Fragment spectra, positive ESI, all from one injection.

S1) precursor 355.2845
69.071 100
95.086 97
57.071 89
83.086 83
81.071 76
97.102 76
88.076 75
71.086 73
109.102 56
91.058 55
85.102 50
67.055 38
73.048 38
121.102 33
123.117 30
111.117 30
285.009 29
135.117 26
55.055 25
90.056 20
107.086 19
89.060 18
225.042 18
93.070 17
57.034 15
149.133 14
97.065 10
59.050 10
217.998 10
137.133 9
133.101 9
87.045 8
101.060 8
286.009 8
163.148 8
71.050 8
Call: By mass alone: 149.133 C11H17+, 137.133 C10H17+, 135.117 C10H15+, 123.117 C9H15+, 121.102 C9H13+, 111.117 C8H15+, 109.102 C8H13+, 107.086 C8H11+, 101.060 C5H9O2+, 97.102 C7H13+, 97.065 C6H9O+, 95.086 C7H11+, 93.070 C7H9+, 90.056 C3H8NO2+, 89.060 C4H9O2+, 88.076 C4H10NO+, 87.045 C4H7O2+, 85.102 C6H13+, 83.086 C6H11+, 81.071 C6H9+, 71.086 C5H11+, 71.050 C4H7O+, 69.071 C5H9+, 67.055 C5H7+, 59.050 C3H7O+, 57.071 C4H9+, 57.034 C3H5O+, 55.055 C4H7+. Formula: undetermined. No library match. RT 45.0 min.

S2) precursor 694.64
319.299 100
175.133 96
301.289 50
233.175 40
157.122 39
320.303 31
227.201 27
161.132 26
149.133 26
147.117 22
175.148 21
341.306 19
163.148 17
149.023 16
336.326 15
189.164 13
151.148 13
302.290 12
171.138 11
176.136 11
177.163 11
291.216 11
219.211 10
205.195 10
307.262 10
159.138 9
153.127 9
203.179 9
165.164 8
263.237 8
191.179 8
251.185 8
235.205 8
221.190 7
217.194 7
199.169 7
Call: By mass alone: 165.164 C12H21+, 163.148 C12H19+, 159.138 C9H19O2+, 151.148 C11H19+, 149.133 C11H17+, 147.117 C11H15+. Formula: undetermined. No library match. RT 44.9 min.

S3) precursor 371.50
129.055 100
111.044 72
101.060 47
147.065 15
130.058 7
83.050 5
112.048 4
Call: By mass alone: 111.044 C6H7O2+, 101.060 C5H9O2+, 83.050 C5H7O+. Formula: undetermined. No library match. RT 44.9 min.

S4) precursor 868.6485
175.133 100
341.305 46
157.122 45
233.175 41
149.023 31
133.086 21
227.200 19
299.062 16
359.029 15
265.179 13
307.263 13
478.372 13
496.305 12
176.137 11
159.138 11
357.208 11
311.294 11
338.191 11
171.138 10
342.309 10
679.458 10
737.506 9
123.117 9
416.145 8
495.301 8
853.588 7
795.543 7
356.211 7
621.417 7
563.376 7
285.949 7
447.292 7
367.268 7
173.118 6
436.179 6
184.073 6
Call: By mass alone: 123.117 C9H15+. Formula: undetermined. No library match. RT 45.1 min.

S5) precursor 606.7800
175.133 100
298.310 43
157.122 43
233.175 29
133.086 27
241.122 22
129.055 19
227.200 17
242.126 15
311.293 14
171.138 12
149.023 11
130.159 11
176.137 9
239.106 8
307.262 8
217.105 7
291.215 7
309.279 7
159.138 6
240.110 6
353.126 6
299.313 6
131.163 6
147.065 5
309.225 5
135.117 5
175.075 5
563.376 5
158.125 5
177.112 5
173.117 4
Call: By mass alone: 135.117 C10H15+, 130.159 C8H20N+. Formula: undetermined. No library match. RT 45.1 min.

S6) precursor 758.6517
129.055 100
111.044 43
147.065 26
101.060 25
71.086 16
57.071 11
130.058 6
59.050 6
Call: By mass alone: 111.044 C6H7O2+, 101.060 C5H9O2+, 71.086 C5H11+, 59.050 C3H7O+, 57.071 C4H9+. Formula: undetermined. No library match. RT 45.1 min.

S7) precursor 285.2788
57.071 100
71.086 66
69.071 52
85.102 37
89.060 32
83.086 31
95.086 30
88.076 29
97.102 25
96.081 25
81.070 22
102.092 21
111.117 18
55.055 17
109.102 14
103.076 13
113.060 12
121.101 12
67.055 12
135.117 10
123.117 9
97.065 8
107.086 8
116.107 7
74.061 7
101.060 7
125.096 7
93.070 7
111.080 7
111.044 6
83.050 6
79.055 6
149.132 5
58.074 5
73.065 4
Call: By mass alone: 111.117 C8H15+, 103.076 C5H11O2+, 101.060 C5H9O2+, 97.102 C7H13+, 89.060 C4H9O2+, 85.102 C6H13+, 83.086 C6H11+, 83.050 C5H7O+, 81.070 C6H9+, 79.055 C6H7+, 74.061 C3H8NO+, 71.086 C5H11+, 69.071 C5H9+, 67.055 C5H7+, 57.071 C4H9+, 55.055 C4H7+. Formula: undetermined. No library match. RT 45.1 min.

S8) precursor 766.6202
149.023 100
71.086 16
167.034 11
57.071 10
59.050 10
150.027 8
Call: By mass alone: 71.086 C5H11+, 59.050 C3H7O+, 57.071 C4H9+. Formula: undetermined. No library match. RT 45.2 min.

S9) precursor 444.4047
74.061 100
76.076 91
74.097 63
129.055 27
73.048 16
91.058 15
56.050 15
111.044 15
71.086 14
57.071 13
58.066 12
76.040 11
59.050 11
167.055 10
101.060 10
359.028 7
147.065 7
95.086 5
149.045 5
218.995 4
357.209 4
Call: By mass alone: 111.044 C6H7O2+, 101.060 C5H9O2+, 95.086 C7H11+, 76.076 C3H10NO+, 76.040 C2H6NO2+, 74.097 C4H12N+, 74.061 C3H8NO+, 71.086 C5H11+, 59.050 C3H7O+, 58.066 C3H8N+, 57.071 C4H9+, 56.050 C3H6N+. Formula: undetermined. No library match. RT 45.0 min.

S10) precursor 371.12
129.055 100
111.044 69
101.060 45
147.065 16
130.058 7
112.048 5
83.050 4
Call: By mass alone: 111.044 C6H7O2+, 101.060 C5H9O2+. Formula: undetermined. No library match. RT 44.9 min.

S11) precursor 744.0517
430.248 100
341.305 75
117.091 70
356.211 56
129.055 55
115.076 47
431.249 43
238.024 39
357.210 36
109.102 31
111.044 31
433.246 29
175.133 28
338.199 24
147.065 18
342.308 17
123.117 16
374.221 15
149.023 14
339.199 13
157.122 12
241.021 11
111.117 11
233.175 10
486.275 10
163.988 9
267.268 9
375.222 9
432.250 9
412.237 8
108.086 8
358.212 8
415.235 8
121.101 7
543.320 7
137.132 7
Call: By mass alone: 137.132 C10H17+, 123.117 C9H15+, 121.101 C9H13+, 117.091 C6H13O2+, 115.076 C6H11O2+, 111.117 C8H15+, 111.044 C6H7O2+, 109.102 C8H13+. Formula: undetermined. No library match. RT 45.1 min.

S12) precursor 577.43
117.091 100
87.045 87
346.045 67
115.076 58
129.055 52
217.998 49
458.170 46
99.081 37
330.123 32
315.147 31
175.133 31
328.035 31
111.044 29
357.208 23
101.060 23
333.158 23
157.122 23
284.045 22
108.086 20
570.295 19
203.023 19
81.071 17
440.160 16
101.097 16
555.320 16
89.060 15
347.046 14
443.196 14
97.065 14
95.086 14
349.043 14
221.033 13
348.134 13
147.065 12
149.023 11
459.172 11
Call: By mass alone: 117.091 C6H13O2+, 115.076 C6H11O2+, 111.044 C6H7O2+, 101.097 C6H13O+, 101.060 C5H9O2+, 99.081 C6H11O+, 97.065 C6H9O+, 95.086 C7H11+, 89.060 C4H9O2+, 87.045 C4H7O2+, 81.071 C6H9+. Formula: undetermined. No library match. RT 45.0 min.

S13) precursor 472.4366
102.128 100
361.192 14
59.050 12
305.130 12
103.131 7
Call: By mass alone: 102.128 C6H16N+, 59.050 C3H7O+. Formula: undetermined. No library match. RT 45.0 min.

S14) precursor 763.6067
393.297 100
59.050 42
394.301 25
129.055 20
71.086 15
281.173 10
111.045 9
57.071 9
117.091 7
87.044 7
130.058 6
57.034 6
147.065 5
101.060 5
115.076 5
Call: By mass alone: 117.091 C6H13O2+, 111.045 C6H7O2+, 101.060 C5H9O2+, 87.044 C4H7O2+, 71.086 C5H11+, 59.050 C3H7O+, 57.071 C4H9+, 57.034 C3H5O+. Formula: undetermined. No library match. RT 45.0 min.

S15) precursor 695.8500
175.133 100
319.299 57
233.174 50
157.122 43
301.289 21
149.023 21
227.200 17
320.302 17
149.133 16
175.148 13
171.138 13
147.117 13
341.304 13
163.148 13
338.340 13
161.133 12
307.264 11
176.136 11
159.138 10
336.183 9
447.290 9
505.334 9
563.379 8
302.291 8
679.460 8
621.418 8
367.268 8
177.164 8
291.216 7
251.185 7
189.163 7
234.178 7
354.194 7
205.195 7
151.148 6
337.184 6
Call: By mass alone: 161.133 C12H17+, 151.148 C11H19+, 149.133 C11H17+, 147.117 C11H15+. Formula: undetermined. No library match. RT 45.1 min.

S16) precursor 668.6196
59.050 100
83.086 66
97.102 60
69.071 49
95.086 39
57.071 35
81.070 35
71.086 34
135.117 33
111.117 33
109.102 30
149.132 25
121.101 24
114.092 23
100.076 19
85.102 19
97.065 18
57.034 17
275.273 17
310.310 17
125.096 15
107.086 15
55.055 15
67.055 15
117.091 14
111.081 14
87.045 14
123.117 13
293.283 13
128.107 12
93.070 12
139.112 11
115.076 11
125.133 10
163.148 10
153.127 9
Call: By mass alone: 135.117 C10H15+, 125.133 C9H17+, 123.117 C9H15+, 121.101 C9H13+, 115.076 C6H11O2+, 114.092 C6H12NO+, 111.117 C8H15+, 111.081 C7H11O+, 109.102 C8H13+, 107.086 C8H11+, 100.076 C5H10NO+, 97.102 C7H13+, 97.065 C6H9O+, 95.086 C7H11+, 93.070 C7H9+, 87.045 C4H7O2+, 85.102 C6H13+, 83.086 C6H11+, 81.070 C6H9+, 71.086 C5H11+, 69.071 C5H9+, 67.055 C5H7+, 59.050 C3H7O+, 57.071 C4H9+, 57.034 C3H5O+, 55.055 C4H7+. Formula: undetermined. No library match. RT 45.0 min.

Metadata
Organism or sample type: Theonella swinhoei
Instrument: Q Exactive
Preparation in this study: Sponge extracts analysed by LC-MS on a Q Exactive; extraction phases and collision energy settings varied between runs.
Study: Theonella swinhoei (white chemotype)
